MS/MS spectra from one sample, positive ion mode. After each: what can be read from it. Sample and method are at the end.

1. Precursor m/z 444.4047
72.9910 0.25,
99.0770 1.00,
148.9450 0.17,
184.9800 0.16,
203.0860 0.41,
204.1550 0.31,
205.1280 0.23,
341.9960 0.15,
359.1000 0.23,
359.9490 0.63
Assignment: Tentative composition C26H54NO4+. Much of the strong signal is not assigned to this ion. Retention time: 2897 s.

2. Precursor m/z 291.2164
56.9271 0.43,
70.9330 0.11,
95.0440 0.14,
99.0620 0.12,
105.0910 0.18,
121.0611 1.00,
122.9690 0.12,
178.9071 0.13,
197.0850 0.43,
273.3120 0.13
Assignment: Unknown. Retention time: 2901 s.

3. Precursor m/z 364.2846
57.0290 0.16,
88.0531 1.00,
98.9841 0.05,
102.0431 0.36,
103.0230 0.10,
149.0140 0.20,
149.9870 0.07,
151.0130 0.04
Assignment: Tentative composition C22H38NO3+. Retention time: 2896 s.

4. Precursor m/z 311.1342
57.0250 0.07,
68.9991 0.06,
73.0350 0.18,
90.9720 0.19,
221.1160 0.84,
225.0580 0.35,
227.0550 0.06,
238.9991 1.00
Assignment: Reads as siloxane background ion. This scan alone may not settle the call. Estimated probability 0.93. Retention time: 2898 s.

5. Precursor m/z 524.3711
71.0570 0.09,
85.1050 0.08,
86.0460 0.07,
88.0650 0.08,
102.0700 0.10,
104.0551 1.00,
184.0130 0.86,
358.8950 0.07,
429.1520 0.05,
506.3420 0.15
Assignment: Tentative composition C26H55NO7P+. Retention time: 2899 s.

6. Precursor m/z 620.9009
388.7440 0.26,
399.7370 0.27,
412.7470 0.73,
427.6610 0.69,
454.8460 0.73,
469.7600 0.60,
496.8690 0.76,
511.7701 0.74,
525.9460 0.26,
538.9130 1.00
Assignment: Reads as inorganic or metal-containing ion. Estimated probability 0.65. Retention time: 2898 s.

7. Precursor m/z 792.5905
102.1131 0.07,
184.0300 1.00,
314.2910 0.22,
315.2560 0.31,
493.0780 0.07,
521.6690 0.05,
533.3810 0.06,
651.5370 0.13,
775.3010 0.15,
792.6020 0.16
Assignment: Tentatively the lipid PC 38:4 (C46H84NO8P, [M+H-H2O]+). Estimated probability 0.57. Retention time: 2901 s.

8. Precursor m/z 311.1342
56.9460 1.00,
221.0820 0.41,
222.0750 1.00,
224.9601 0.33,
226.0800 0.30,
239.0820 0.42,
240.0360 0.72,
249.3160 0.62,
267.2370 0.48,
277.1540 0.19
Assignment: Reads as siloxane background ion. This scan alone may not settle the call. Estimated probability 0.93. Retention time: 2900 s.

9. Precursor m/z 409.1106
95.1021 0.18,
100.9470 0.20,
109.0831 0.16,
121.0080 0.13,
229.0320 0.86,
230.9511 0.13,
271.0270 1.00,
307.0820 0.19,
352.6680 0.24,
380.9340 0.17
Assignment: Unassigned. Retention time: 2901 s.

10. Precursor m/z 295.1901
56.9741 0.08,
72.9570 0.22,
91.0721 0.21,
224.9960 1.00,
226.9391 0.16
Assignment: Reads as siloxane background ion. This scan alone may not settle the call. Estimated probability 0.93. Retention time: 2900 s.

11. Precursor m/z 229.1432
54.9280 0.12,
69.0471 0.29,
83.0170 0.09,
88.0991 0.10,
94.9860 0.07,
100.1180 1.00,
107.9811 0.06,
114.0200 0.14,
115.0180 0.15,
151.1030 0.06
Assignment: Tentative composition C12H21O4+. This ion alone may not settle the call. Much of the strong signal is not assigned to this ion. Retention time: 2900 s.

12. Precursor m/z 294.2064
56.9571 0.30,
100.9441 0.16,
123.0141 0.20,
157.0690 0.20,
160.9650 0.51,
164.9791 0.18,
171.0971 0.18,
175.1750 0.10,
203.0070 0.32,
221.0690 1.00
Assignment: Tentative composition C17H28NO3+. Much of the strong signal is not assigned to this ion. Retention time: 2901 s.

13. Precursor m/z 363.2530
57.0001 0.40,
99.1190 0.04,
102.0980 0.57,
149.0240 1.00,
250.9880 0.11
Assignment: Tentative composition C22H35O4+. Retention time: 2901 s.

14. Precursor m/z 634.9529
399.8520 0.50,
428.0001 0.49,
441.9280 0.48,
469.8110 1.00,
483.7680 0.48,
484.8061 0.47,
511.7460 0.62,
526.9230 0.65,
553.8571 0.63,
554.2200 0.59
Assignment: Reads as inorganic or metal-containing ion. Estimated probability 0.65. Retention time: 2898 s.

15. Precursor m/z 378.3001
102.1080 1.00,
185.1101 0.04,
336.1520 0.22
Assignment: Tentative composition C23H40NO3+. Much of the strong signal is not assigned to this ion. Retention time: 2896 s.

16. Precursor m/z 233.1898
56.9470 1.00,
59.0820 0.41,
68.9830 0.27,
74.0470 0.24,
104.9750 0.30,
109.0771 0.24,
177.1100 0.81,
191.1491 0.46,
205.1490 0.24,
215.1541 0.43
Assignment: Not annotated. Retention time: 2900 s.

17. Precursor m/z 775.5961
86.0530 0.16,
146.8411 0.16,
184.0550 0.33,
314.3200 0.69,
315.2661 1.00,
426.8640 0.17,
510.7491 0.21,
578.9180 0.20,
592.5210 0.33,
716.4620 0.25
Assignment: Tentative composition C42H84N2O8P+. Retention time: 2900 s.

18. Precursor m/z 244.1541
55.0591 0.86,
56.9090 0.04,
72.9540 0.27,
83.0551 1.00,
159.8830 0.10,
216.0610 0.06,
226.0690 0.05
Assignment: Tentative composition C12H22NO4+. This scan alone may not settle the call. Much of the strong signal is not assigned to this ion. Retention time: 2899 s.

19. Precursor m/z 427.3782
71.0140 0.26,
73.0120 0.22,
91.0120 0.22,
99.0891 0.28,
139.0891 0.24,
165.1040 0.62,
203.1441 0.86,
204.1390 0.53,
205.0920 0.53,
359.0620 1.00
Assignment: Ion formula C26H51O4+; adduct and structure open. This scan alone may not settle the call. Much of the strong signal is not assigned to this ion. Retention time: 2901 s.

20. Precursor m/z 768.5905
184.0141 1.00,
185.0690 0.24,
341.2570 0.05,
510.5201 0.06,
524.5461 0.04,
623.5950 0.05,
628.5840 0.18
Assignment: Tentative composition C44H83NO7P+. Likely class: Glycerophospholipids. Estimated probability 0.57. Retention time: 2900 s.
Annotated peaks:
  623.5950: C40H79O4+ (C4H4NO3P lost)

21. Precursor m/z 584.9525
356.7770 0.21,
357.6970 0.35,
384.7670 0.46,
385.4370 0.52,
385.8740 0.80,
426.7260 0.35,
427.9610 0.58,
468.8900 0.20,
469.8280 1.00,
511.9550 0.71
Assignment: Reads as inorganic or metal-containing ion. Estimated probability 0.65. Retention time: 2896 s.

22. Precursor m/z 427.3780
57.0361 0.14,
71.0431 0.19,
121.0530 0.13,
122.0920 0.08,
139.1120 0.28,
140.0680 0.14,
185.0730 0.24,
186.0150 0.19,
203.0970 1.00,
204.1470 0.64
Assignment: Tentative composition C26H51O4+. Much of the strong signal is not assigned to this ion. Retention time: 2899 s.

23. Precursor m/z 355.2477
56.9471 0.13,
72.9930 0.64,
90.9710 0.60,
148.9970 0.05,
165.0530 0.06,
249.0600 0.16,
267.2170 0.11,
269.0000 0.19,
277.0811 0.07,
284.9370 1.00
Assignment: Reads as siloxane background ion. This scan alone may not settle the call. Estimated probability 0.93. Retention time: 2898 s.

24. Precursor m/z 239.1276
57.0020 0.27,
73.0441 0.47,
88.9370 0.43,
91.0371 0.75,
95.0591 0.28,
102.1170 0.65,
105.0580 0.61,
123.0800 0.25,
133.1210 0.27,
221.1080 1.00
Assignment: No annotation. Retention time: 2900 s.

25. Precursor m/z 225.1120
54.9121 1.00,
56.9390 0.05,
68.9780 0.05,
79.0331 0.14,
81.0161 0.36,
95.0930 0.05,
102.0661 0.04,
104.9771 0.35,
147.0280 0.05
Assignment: Ion formula C12H17O4+; adduct and structure open. This scan alone may not settle the call. Much of the strong signal is not assigned to this ion. Retention time: 2901 s.

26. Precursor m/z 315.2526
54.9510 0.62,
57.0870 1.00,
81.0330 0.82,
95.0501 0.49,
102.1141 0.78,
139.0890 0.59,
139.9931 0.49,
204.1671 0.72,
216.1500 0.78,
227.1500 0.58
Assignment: Tentative composition C18H35O4+. This scan alone may not settle the call. Much of the strong signal is not assigned to this ion. Retention time: 2900 s.

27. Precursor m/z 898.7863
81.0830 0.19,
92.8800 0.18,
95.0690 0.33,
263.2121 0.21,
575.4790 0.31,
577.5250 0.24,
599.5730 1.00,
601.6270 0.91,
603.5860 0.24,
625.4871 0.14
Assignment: Tentative composition C57H104NO6+. Retention time: 2900 s.

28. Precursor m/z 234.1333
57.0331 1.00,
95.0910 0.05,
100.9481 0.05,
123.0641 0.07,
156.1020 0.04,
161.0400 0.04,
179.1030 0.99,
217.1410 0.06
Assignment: Tentative composition C10H20NO5+. Estimated probability 0.78. Retention time: 2899 s.
Annotated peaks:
  57.0331: C3H5O+ (C7H15NO4 lost)
  123.0641: C4H11O4+ (C6H9NO lost)
  156.1020: C8H14NO2+ (C2H6O3 lost)

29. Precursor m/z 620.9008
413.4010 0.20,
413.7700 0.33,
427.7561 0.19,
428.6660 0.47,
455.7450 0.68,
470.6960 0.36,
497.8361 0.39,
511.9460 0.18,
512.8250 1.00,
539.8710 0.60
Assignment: Reads as inorganic or metal-containing ion. Estimated probability 0.65. Retention time: 2900 s.

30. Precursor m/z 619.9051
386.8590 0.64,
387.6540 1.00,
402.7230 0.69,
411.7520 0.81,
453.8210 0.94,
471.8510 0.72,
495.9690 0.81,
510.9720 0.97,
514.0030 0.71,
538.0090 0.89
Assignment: Reads as inorganic or metal-containing ion. Estimated probability 0.65. Retention time: 2901 s.

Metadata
Organism: Homo sapiens
Mass spectrometer: Orbitrap Eclipse
Material: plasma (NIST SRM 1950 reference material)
Method: MS/MS in quadrupole linear ion trap
Dataset: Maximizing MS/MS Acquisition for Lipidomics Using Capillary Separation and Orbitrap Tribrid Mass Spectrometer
